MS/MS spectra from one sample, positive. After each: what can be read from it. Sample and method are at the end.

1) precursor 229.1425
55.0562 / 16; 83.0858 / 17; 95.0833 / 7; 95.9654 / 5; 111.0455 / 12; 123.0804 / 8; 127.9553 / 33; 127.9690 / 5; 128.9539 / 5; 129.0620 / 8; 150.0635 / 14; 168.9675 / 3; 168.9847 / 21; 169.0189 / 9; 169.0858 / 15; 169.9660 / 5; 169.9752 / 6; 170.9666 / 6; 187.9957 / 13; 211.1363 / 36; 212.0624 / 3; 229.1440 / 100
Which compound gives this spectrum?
Ion formula probably C12H21O4+. This spectrum alone may not be enough to confirm it. tR 16.4 min.

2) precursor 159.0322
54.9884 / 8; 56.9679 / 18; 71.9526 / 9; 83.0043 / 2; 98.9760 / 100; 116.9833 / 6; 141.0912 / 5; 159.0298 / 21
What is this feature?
Reads as inorganic or metal-containing ion. tR 18.0 min.

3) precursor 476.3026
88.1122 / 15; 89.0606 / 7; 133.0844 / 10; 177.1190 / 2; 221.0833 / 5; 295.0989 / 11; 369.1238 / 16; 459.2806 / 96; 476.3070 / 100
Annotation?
Fragments with one fitting formula: 89.0606 C4H9O2+, 88.1122 C5H14N+. Formula: undetermined. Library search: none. tR 16.7 min.

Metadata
Species: Homo sapiens
Time: visit 1
Material: plasma
Clinical group: metabolic syndrome
Dataset: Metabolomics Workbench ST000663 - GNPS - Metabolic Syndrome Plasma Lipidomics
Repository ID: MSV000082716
